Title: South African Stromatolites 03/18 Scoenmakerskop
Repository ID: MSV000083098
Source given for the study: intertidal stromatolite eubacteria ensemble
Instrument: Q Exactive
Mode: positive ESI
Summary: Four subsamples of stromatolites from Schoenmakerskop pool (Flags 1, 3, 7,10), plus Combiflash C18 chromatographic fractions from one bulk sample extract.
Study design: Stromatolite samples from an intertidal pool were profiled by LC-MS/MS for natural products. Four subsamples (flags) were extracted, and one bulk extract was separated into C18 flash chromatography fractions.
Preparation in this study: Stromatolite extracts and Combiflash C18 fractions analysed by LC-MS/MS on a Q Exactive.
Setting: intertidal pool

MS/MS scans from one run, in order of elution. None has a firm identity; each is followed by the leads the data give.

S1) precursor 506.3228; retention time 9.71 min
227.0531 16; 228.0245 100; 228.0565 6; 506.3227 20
Tentative formulas, best first: C27H44N3O6+, score 0.23.

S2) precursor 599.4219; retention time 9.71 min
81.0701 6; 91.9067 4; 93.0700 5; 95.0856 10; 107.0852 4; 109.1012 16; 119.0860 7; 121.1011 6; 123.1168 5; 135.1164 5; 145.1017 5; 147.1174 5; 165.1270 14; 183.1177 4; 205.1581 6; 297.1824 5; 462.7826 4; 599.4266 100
Small ions: 147.1174 C11H15+, 145.1017 C11H13+, 135.1164 C10H15+, 123.1168 C9H15+, 121.1011 C9H13+, 119.0860 C9H11+, 109.1012 C8H13+, 107.0852 C8H11+, 95.0856 C7H11+, 93.0700 C7H9+, 81.0701 C6H9+. Tentative formulas, best first: C39H55N2O3+, score 0.21.

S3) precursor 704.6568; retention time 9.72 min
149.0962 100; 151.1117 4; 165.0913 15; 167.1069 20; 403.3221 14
Tentative formulas, best first: C45H86NO4+, score 0.77. Under C45H86NO4+: peaks explained: 167.1069 C10H15O2+, 165.0913 C10H13O2+, 151.1117 C10H15O+, 149.0962 C10H13O+.

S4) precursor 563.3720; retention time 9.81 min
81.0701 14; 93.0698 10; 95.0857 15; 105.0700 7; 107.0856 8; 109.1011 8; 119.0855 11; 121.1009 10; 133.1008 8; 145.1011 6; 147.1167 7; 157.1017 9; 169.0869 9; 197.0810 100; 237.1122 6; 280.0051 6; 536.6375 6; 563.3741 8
Small ions: 169.0869 C9H13O3+, 157.1017 C12H13+, 147.1167 C11H15+, 145.1011 C11H13+, 133.1008 C10H13+, 121.1009 C9H13+, 119.0855 C9H11+, 109.1011 C8H13+, 107.0856 C8H11+, 105.0700 C8H9+, 95.0857 C7H11+, 93.0698 C7H9+, 81.0701 C6H9+. Tentative formulas, best first: C36H51O5+, score 0.21.

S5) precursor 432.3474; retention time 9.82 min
81.0701 11 [C6H9+]; 89.0596 6; 90.9768 10; 91.9030 5; 93.0432 4; 95.0860 6 [C7H11+]; 109.1023 6; 110.0964 8 [C7H12N+]; 116.0829 4; 123.1171 4 [C9H15+]; 138.0553 6 [C7H8NO2+]; 152.1073 6 [C9H14NO+]; 170.1175 9 [C9H16NO2+]; 224.1289 7 [C12H18NO3+]; 226.9521 5; 292.1920 28 [C17H26NO3+]; 311.7339 4; 432.3475 100 [C27H46NO3+ precursor]
Best ion formula, uncertain: C27H46NO3+. (p = 0.82)

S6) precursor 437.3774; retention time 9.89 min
81.0701 40 [C6H9+]; 83.0857 20 [C6H11+]; 95.0856 60 [C7H11+]; 109.1013 43 [C8H13+]; 121.1011 22 [C9H13+]; 123.1170 32 [C9H15+]; 135.1167 17 [C10H15+]; 137.1323 27 [C10H17+]; 149.0962 41 [C10H13O+]; 149.1328 15 [C11H17+]; 151.1481 24 [C11H19+]; 161.0962 13 [C11H13O+]; 163.1481 18 [C12H19+]; 165.1279 15 [C11H17O+]; 177.1639 14 [C13H21+]; 205.1951 18 [C15H25+]; 231.1742 22 [C16H23O+]; 437.3788 100 [C31H49O+ precursor]
Best ion formula, uncertain: C31H49O+. (p = 0.70)

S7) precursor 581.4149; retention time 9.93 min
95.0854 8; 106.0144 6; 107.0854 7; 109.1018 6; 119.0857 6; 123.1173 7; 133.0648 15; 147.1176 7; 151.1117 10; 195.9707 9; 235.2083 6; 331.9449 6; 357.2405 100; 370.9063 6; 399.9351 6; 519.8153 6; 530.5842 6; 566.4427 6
Small ions: 147.1176 C11H15+, 123.1173 C9H15+, 119.0857 C9H11+, 109.1018 C8H13+, 107.0854 C8H11+, 95.0854 C7H11+.

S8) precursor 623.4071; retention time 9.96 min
145.0618 3 [C8H10NaO+]; 161.0935 3 [C9H14NaO+]; 162.1015 14; 175.1093 2 [C10H16NaO+]; 245.1508 2 [C14H22NaO2+]; 253.1190 2 [C15H18NaO2+]; 275.1391 2; 303.1726 5 [C20H24NaO+]; 335.2001 2; 345.1826 42 [C22H26NaO2+]; 347.1991 6; 389.2454 4 [C25H34NaO2+]; 469.2733 2; 483.2875 2; 484.2927 2; 485.3028 30 [C31H42NaO3+]; 531.3491 3 [C35H47O4+ loss of C5H9Na]; 623.4083 100 [C40H56NaO4+ precursor]
Likely formula C40H56O4 ([M+Na]+, ion C40H56NaO4+). (p = 0.83).
Structure candidates for C40H56O4 [M+Na]+, most likely first: capsorubin, CC(C=CC=C(C)C=CC(=O)C1(C)CC(O)CC1(C)C)=CC=CC=C(C)C=CC=C(C)C=CC(=O)C1(C)CC(O)CC1(C)C 8%; violaxanthin, CC(C=CC=C(C)C=CC12OC1(C)CC(O)CC2(C)C)=CC=CC=C(C)C=CC=C(C)C=CC12OC1(C)CC(O)CC2(C)C 5%; Capsanthin-3,6-epoxide, CC(C=CC=C(C)C=CC(=O)C1(C)CC(O)CC1(C)C)=CC=CC=C(C)C=CC=C(C)C=CC12OC(CC1(C)C)CC2(C)O 3%; other 84%

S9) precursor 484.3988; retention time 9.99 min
119.0857 4 [C9H11+]; 147.0805 45 [C10H11O+]; 165.0912 100 [C10H13O2+]; 193.0860 23 [C11H13O3+]; 211.0966 35 [C11H15O4+]
Best ion formula, uncertain: C28H54NO5+. A better scan would help confirm this. (p = 0.70)

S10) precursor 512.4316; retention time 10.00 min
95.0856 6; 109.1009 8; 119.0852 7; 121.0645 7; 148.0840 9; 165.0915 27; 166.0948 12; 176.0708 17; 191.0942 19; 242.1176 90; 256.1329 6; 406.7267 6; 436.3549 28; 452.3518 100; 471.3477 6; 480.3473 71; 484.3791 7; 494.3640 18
Small ions: 119.0852 C9H11+, 109.1009 C8H13+, 95.0856 C7H11+.

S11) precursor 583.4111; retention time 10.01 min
81.0700 15 [C6H9+]; 93.0700 13 [C7H9+]; 95.0492 19 [C6H7O+]; 95.0856 15 [C7H11+]; 107.0856 18 [C8H11+]; 109.1013 20 [C8H13+]; 111.1169 100 [C8H15+]; 119.0855 24 [C9H11+]; 121.1011 16 [C9H13+]; 133.0648 61 [C9H9O+]; 133.1009 12 [C10H13+]; 145.1010 20 [C11H13+]; 147.0802 15 [C10H11O+]; 147.1167 15 [C11H15+]; 157.1013 20 [C12H13+]; 161.0957 13 [C11H13O+]; 165.1277 15 [C11H17O+]; 203.1433 29 [C14H19O+]
Tentatively 4',4'-dihydroxyechinenone, CC(C=CC=C(C)C=CC1=C(C)C(=O)CCC1(C)C)=CC=CC=C(C)C=CC=C(C)C=CC1=C(C)C(O)(O)CCC1(C)C or a related isomer (C40H54O3, [M+H]+). (p = 0.50)

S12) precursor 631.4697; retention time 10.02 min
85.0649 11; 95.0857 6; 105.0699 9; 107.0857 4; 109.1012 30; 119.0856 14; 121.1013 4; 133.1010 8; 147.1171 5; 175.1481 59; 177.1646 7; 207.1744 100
Tentative formulas, best first: C35H68O7P+, score 0.53; C37H63N2O6+, score 0.16. The first would be C35H67O7P as [M+H]+. Under C35H68O7P+: main product ions: 207.1744 C14H23O+, 177.1646 C13H21+, 175.1481 C13H19+, 147.1171 C11H15+, 133.1010 C10H13+, 121.1013 C9H13+, 119.0856 C9H11+, 109.1012 C8H13+, 107.0857 C8H11+, 105.0699 C8H9+, 95.0857 C7H11+, 85.0649 C5H9O+.

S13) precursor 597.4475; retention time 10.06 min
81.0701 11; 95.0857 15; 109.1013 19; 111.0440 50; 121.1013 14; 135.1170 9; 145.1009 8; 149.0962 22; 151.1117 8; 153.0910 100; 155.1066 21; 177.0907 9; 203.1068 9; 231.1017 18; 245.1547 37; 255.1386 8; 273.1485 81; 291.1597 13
Small ions: 149.0962 C10H13O+, 145.1009 C11H13+, 135.1170 C10H15+, 121.1013 C9H13+, 109.1013 C8H13+, 95.0857 C7H11+, 81.0701 C6H9+. Tentative formulas, best first: C33H61N2O7+, score 0.47.

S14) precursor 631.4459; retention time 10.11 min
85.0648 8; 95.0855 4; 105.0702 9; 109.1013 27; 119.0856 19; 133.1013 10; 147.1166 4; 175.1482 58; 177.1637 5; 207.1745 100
Small ions: 133.1013 C10H13+, 119.0856 C9H11+, 109.1013 C8H13+, 105.0702 C8H9+.

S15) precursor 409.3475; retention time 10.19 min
81.0701 16 [C6H9+]; 83.0857 13 [C6H11+]; 95.0856 21 [C7H11+]; 97.1012 9 [C7H13+]; 107.0856 5 [C8H11+]; 109.1012 17 [C8H13+]; 121.0648 100 [C8H9O+]; 121.1011 8 [C9H13+]; 123.1169 7 [C9H15+]; 135.0804 8 [C9H11O+]; 135.1168 14 [C10H15+]; 147.0805 13 [C10H11O+]; 149.1325 7 [C11H17+]; 161.0962 8 [C11H13O+]; 163.1482 11 [C12H19+]; 173.0962 7 [C12H13O+]; 177.1638 12 [C13H21+]; 409.3468 10 [C29H45O+ precursor]
Likely formula C29H44O ([M+H]+, ion C29H45O+). Likely class: Steroids and steroid derivatives. (p = 0.90).
Structure candidates for C29H44O [M+H]+, most likely first: CCC(C=CC(C)C1CCC2C3CCC4=CC(=O)C=CC4(C)C3CCC12C)C(C)C 53%; CCC(C=CC(C)C1CCC2C3CCC4=CC=CC(=O)C4(C)C3CCC12C)C(C)C 7%; CCC(C=CC(C)C1CCC2C3CC(=O)C4=CC=CCC4(C)C3CCC12C)C(C)C 4%; other 36%

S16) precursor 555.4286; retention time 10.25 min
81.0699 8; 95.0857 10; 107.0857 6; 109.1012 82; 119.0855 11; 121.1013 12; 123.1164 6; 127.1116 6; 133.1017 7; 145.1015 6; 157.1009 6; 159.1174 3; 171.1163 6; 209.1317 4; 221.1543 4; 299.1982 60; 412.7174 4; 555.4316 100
Small ions: 171.1163 C13H15+, 157.1009 C12H13+, 145.1015 C11H13+, 133.1017 C10H13+, 123.1164 C9H15+, 121.1013 C9H13+, 119.0855 C9H11+, 109.1012 C8H13+, 107.0857 C8H11+, 95.0857 C7H11+, 81.0699 C6H9+.

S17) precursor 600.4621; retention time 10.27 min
81.0701 36 [C6H9+]; 93.0699 34 [C7H9+]; 95.0856 30 [C7H11+]; 107.0856 26 [C8H11+]; 121.1013 35 [C9H13+]; 135.0807 36 [C9H11O+]; 135.1170 33 [C10H15+]; 147.1168 72 [C11H15+]; 151.0755 67 [C9H11O2+]; 153.0910 81 [C9H13O2+]; 159.1169 63 [C12H15+]; 163.0755 47 [C10H11O2+]; 177.0907 37 [C11H13O2+]; 191.1069 42 [C12H15O2+]; 203.1068 43 [C13H15O2+]; 297.1851 100 [C20H25O2+]; 427.3214 26 [C28H43O3+]; 533.3992 51 [C36H53O3+ loss of CH9NO2]
Best ion formula, uncertain: C37H62NO5+. (p = 0.55)

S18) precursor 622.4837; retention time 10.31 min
81.0701 29 [C6H9+]; 93.0701 19 [C7H9+]; 95.0856 37 [C7H11+]; 105.0701 22 [C8H9+]; 109.1012 20 [C8H13+]; 119.0858 16 [C9H11+]; 121.1013 30 [C9H13+]; 135.0803 17 [C9H11O+]; 145.1015 18 [C11H13+]; 147.1171 18 [C11H15+]; 151.0755 100 [C9H11O2+]; 153.0909 19 [C9H13O2+]; 161.1325 19 [C12H17+]; 173.0960 17 [C12H13O+]; 177.0912 56 [C11H13O2+]; 191.1068 87 [C12H15O2+]; 343.2268 21 [C22H31O3+]; 413.3051 17 [C27H41O3+]
Best ion formula, uncertain: C40H64NO4+. (p = 0.70)

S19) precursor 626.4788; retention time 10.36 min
81.0700 43 [C6H9+]; 93.0700 37 [C7H9+]; 95.0856 44 [C7H11+]; 107.0858 42 [C8H11+]; 121.1012 28 [C9H13+]; 135.0805 35 [C9H11O+]; 147.1168 100 [C11H15+]; 151.0755 71 [C9H11O2+]; 153.0909 35 [C9H13O2+]; 159.1170 64 [C12H15+]; 163.0753 34 [C10H11O2+]; 173.0963 27 [C12H13O+]; 177.0911 84 [C11H13O2+]; 189.0910 29 [C12H13O2+]; 191.1067 80 [C12H15O2+]; 203.1066 41 [C13H15O2+]; 297.1849 95 [C20H25O2+]; 559.4158 55 [C38H55O3+ loss of CH9NO2]
Best ion formula, uncertain: C39H64NO5+. (p = 0.68)

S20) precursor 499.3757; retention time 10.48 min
83.0857 5 [C6H11+]; 90.9767 7; 109.1011 4 [C8H13+]; 171.0437 3; 187.0751 5 [C12H11O2+]; 188.0452 4; 189.0534 7; 201.0537 5; 203.0700 4; 215.0697 6; 226.9513 5; 233.0786 49 [C11H14NaO4+]; 449.3430 4; 452.3270 4; 454.3414 21 [C28H47NaO3+•]; 467.3493 3 [C29H48NaO3+ loss of CH4O]; 481.3666 5 [C30H50NaO3+ loss of H2O]; 499.3750 100 [C30H52NaO4+ precursor]
Best ion formula, uncertain: C30H52NaO4+. (p = 0.84)

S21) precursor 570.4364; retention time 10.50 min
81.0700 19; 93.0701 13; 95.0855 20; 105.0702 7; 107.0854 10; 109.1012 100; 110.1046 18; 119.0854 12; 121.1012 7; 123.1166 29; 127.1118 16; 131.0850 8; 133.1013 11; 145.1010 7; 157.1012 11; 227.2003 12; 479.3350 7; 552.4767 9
Best ion formula, uncertain: C40H57O2+. The selected precursor is its M+1 isotope peak. (p = 0.60)

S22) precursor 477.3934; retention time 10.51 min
81.0700 7 [C6H9+]; 83.0856 10 [C6H11+]; 95.0855 7 [C7H11+]; 97.1013 7 [C7H13+]; 111.1168 8 [C8H15+]; 133.1013 5 [C10H13+]; 135.0804 8 [C9H11O+]; 137.0598 5 [C8H9O2+]; 151.0755 7 [C9H11O2+]; 163.0754 9 [C10H11O2+]; 165.0911 100 [C10H13O2+]; 167.0702 12 [C9H11O3+]; 179.0706 8 [C10H11O3+]; 189.1276 6 [C13H17O+]; 399.3625 58 [C28H47O+ loss of C2H6O3]; 403.3571 13 [C27H47O2+ loss of C3H6O2]; 427.3570 15 [C29H47O2+ loss of CH6O2]; 445.3682 16 [C29H49O3+ loss of CH4O]
Likely formula C30H52O4 ([M+H]+, ion C30H53O4+). Likely class: Prenol lipids. (p = 0.80)

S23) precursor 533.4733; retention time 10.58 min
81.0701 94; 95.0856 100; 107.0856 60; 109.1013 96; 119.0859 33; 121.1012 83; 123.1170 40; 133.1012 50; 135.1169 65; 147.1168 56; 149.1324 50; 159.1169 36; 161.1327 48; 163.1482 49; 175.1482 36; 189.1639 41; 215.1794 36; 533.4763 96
Tentative formulas, best first: C38H61O+, score 0.89. Under C38H61O+: fragment formulas: 215.1794 C16H23+, 189.1639 C14H21+, 175.1482 C13H19+, 163.1482 C12H19+, 161.1327 C12H17+, 159.1169 C12H15+, 149.1324 C11H17+, 147.1168 C11H15+, 135.1169 C10H15+, 133.1012 C10H13+, 123.1170 C9H15+, 121.1012 C9H13+, 119.0859 C9H11+, 109.1013 C8H13+, 107.0856 C8H11+, 95.0856 C7H11+, 81.0701 C6H9+.

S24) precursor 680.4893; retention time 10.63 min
81.0700 12 [C6H9+]; 93.0699 12 [C7H9+]; 95.0856 12 [C7H11+]; 105.0699 7 [C8H9+]; 107.0856 11 [C8H11+]; 109.1012 9 [C8H13+]; 119.0854 8 [C9H11+]; 121.1013 10 [C9H13+]; 131.0855 5 [C10H11+]; 133.1013 9 [C10H13+]; 135.1169 5 [C10H15+]; 145.1014 8 [C11H13+]; 147.1170 6 [C11H15+]; 151.0759 6 [C9H11O2+]; 159.1170 12 [C12H15+]; 161.1328 5 [C12H17+]; 173.1326 6 [C13H17+]; 197.0810 100 [C10H13O4+]
Best ion formula, uncertain: C42H66NO6+. (p = 0.53)

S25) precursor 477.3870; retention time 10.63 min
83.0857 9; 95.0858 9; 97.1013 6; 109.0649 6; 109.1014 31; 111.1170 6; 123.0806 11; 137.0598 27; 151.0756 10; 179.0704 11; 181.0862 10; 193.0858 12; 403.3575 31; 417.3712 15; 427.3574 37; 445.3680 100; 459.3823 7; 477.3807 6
Small ions: 123.0806 C8H11O+, 111.1170 C8H15+, 109.1014 C8H13+, 109.0649 C7H9O+, 97.1013 C7H13+, 95.0858 C7H11+, 83.0857 C6H11+.
